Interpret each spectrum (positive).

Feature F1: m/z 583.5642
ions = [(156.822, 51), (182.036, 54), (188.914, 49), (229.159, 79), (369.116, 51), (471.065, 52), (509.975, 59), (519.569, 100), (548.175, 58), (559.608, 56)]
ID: Tentative composition C37H75O4+. This scan alone may not settle the call. It comes off at 65.3 min.

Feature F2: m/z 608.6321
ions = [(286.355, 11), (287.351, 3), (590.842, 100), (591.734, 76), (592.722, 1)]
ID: Tentative composition C40H82NO2+. Some main peaks are unassigned, so the spectrum may be mixed. It comes off at 65.5 min.

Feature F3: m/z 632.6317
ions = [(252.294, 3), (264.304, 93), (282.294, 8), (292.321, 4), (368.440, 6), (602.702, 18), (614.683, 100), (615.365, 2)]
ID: Ion formula C42H82NO2+; adduct and structure open. This scan alone may not settle the call. Some main peaks are unassigned, so the spectrum may be mixed. It comes off at 65.5 min.

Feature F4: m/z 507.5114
ions = [(95.085, 12, "C7H11+"), (97.101, 10, "C7H13+"), (109.101, 9, "C8H13+"), (111.117, 7, "C8H15+"), (123.117, 6, "C9H15+"), (139.112, 4, "C9H15O+"), (153.127, 4, "C10H17O+"), (453.466, 48, "C30H61O2+ (loss of C4H6)"), (454.470, 8), (507.513, 100, "precursor")]
ID: Tentative composition C34H67O2+. It comes off at 65.7 min.

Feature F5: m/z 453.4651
ions = [(95.085, 65, "C7H11+"), (97.101, 77, "C7H13+"), (103.075, 100, "C5H11O2+"), (117.091, 47, "C6H13O2+"), (121.101, 60, "C9H13+"), (125.096, 51, "C8H13O+"), (135.117, 72, "C10H15+"), (139.112, 60, "C9H15O+"), (149.132, 63, "C11H17+"), (153.127, 46, "C10H17O+")]
ID: Tentative composition C30H61O2+. It comes off at 65.7 min.

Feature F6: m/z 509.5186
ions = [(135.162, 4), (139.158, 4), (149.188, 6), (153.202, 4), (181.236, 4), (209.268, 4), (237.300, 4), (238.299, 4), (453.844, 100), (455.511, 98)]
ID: Likely inorganic or metal-containing ion. This scan alone may not settle the call. It comes off at 65.8 min.

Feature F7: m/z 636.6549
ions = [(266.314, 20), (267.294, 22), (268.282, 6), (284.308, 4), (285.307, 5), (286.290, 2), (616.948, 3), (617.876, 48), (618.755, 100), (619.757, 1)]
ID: Likely inorganic or metal-containing ion. This scan alone may not settle the call. It comes off at 65.9 min.

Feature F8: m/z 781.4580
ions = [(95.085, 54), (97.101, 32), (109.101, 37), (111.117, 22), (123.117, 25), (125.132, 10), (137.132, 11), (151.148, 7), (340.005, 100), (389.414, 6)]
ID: Fragments with one fitting formula: 151.148 C11H19+, 137.132 C10H17+, 125.132 C9H17+, 123.117 C9H15+, 111.117 C8H15+, 109.101 C8H13+, 97.101 C7H13+, 95.085 C7H11+. It comes off at 65.9 min.

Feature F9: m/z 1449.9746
ions = [(95.085, 5, "C7H11+"), (109.101, 4), (176.992, 4, "C3H7NaO5P+"), (256.958, 13, "C3H8NaO8P2+"), (265.252, 5, "C18H33O+"), (274.969, 100, "C3H10NaO9P2+"), (573.487, 5), (575.503, 47), (601.519, 45), (603.534, 6)]
ID: Tentative composition C79H144NaO17P2+. It comes off at 65.9 min.

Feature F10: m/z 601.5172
ions = [(93.069, 30, "C7H9+"), (95.085, 100, "C7H11+"), (97.101, 28, "C7H13+"), (107.085, 27, "C8H11+"), (109.101, 56, "C8H13+"), (121.101, 41, "C9H13+"), (123.117, 27, "C9H15+"), (133.101, 16, "C10H13+"), (135.117, 35, "C10H15+"), (149.132, 18, "C11H17+")]
ID: Likely formula C39H70O5 ([M+H-H2O]+, ion C39H69O4+). It comes off at 66.0 min.

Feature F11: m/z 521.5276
ions = [(95.085, 12, "C7H11+"), (97.101, 10, "C7H13+"), (109.101, 10, "C8H13+"), (111.117, 7, "C8H15+"), (123.117, 7, "C9H15+"), (135.117, 4, "C10H15+"), (139.112, 4, "C9H15O+"), (467.482, 47, "C31H63O2+ (loss of C4H6)"), (468.485, 6), (521.529, 100, "precursor")]
ID: Tentative composition C35H69O2+. This ion alone may not settle the call. It comes off at 66.6 min.

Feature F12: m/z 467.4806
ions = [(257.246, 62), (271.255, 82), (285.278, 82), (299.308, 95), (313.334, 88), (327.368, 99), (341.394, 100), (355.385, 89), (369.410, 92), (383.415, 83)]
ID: Tentative composition C31H63O2+. This scan alone may not settle the call. Some main peaks are unassigned, so the spectrum may be mixed. It comes off at 66.6 min.

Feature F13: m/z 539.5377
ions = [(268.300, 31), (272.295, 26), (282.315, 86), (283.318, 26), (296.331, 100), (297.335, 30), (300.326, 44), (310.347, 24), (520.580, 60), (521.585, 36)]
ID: Ion formula C35H71O3+; adduct and structure open. This scan alone may not settle the call. It comes off at 66.7 min.

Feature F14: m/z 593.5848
ions = [(95.085, 100, "C7H11+"), (97.101, 47, "C7H13+"), (109.101, 69, "C8H13+"), (111.117, 23, "C8H15+"), (123.117, 43, "C9H15+"), (137.132, 19, "C10H17+"), (151.148, 11, "C11H19+"), (239.236, 15, "C16H31O+"), (297.278, 19, "C19H37O2+"), (310.310, 58)]
ID: Tentative composition C39H77O3+. This scan alone may not settle the call. It comes off at 66.9 min.

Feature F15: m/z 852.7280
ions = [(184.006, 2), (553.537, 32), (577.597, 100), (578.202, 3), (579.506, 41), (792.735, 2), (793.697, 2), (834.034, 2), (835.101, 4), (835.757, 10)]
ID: Tentative composition C51H98NO8+. This scan alone may not settle the call. It comes off at 67.0 min.

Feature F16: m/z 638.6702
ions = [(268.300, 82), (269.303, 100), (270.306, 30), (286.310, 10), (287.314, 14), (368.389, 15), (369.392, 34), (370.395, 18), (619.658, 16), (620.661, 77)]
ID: Tentative composition C42H86NO2+. The selected precursor is its M+2 isotope peak. It comes off at 67.0 min.

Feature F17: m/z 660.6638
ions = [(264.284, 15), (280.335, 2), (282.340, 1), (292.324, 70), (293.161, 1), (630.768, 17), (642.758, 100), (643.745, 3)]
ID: Ion formula C44H86NO2+; adduct and structure open. This scan alone may not settle the call. Some main peaks are unassigned, so the spectrum may be mixed. It comes off at 67.1 min.

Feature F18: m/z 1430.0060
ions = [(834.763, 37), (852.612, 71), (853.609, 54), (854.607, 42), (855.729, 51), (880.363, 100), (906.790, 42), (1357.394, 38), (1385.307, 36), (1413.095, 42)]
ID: Tentative composition C79H147O17P2+. This ion alone may not settle the call. Some main peaks are unassigned, so the spectrum may be mixed. It comes off at 67.1 min.

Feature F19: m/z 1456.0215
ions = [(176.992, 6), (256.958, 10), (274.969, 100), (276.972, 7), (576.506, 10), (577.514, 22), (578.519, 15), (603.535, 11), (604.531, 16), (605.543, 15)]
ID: Tentative composition C81H149O17P2+. This ion alone may not settle the call. Some main peaks are unassigned, so the spectrum may be mixed. It comes off at 67.2 min.

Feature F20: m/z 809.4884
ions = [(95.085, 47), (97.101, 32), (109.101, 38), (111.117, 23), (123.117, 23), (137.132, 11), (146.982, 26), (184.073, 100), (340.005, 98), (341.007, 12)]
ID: Fragments with one fitting formula: 137.132 C10H17+, 123.117 C9H15+, 111.117 C8H15+, 109.101 C8H13+, 97.101 C7H13+, 95.085 C7H11+. It comes off at 67.3 min.

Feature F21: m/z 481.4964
ions = [(95.085, 37, "C7H11+"), (97.101, 48, "C7H13+"), (103.075, 60, "C5H11O2+"), (121.101, 34, "C9H13+"), (125.096, 34, "C8H13O+"), (135.117, 40, "C10H15+"), (139.112, 41, "C9H15O+"), (149.132, 41, "C11H17+"), (153.127, 32, "C10H17O+"), (481.498, 100, "precursor")]
ID: Tentative composition C32H65O2+. It comes off at 67.4 min.

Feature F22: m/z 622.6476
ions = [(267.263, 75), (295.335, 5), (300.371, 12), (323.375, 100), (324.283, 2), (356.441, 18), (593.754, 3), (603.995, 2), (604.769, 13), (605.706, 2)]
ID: Tentative composition C41H84NO2+. This scan alone may not settle the call. Some main peaks are unassigned, so the spectrum may be mixed. It comes off at 67.5 min.

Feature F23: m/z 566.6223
ions = [(267.268, 8, "C18H35O+"), (282.315, 23, "C19H40N+"), (296.331, 11, "C20H42N+"), (298.310, 9, "C19H40NO+"), (300.326, 54, "C19H42NO+"), (352.357, 8), (370.367, 13), (536.576, 23, "C36H74NO+ (loss of C2H6)"), (547.601, 9), (566.625, 100, "precursor")]
ID: Tentative composition C38H80NO+. This scan alone may not settle the call. It comes off at 67.6 min.

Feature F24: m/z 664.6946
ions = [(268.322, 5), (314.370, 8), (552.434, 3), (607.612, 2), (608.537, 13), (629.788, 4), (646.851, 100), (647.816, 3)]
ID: Ion formula C44H90NO2+; adduct and structure open. This scan alone may not settle the call. Some main peaks are unassigned, so the spectrum may be mixed. It comes off at 68.2 min.

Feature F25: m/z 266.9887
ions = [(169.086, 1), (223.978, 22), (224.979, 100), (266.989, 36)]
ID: Likely inorganic or metal-containing ion. It comes off at 68.5 min.

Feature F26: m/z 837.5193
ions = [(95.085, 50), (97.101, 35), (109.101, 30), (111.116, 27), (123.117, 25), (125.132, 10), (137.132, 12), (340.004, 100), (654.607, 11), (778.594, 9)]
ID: Fragments with one fitting formula: 137.132 C10H17+, 125.132 C9H17+, 123.117 C9H15+, 111.116 C8H15+, 109.101 C8H13+, 97.101 C7H13+, 95.085 C7H11+. It comes off at 68.5 min.

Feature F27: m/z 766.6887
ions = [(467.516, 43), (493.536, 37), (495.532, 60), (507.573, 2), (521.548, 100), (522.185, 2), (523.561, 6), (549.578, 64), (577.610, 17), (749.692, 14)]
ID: Ion formula C47H92NO6+; adduct and structure open. This scan alone may not settle the call. It comes off at 68.6 min.

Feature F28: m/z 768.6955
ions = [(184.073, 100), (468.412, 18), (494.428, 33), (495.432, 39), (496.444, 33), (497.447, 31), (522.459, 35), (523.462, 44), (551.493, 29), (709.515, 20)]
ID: Unassigned. It comes off at 68.7 min.

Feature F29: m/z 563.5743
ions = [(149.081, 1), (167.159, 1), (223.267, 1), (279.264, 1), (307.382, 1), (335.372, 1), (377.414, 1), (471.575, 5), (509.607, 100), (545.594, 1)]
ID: Likely inorganic or metal-containing ion. This scan alone may not settle the call. It comes off at 68.8 min.

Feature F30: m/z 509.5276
ions = [(95.085, 80, "C7H11+"), (97.101, 85, "C7H13+"), (103.075, 100, "C5H11O2+"), (109.101, 54, "C8H13+"), (121.101, 67, "C9H13+"), (125.096, 45, "C8H13O+"), (135.117, 76, "C10H15+"), (139.112, 55, "C9H15O+"), (149.132, 68, "C11H17+"), (163.148, 46, "C12H19+")]
ID: Tentative composition C34H69O2+. It comes off at 68.8 min.

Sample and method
Sample origin: Homo sapiens
MS platform: LTQ Orbitrap Velos
Sample metadata: method: lipidomics, positive mode; treatment: MERS-CoV delta4b mutant infection; time: 12 hours; material: Calu-3 2B4 cells
Title: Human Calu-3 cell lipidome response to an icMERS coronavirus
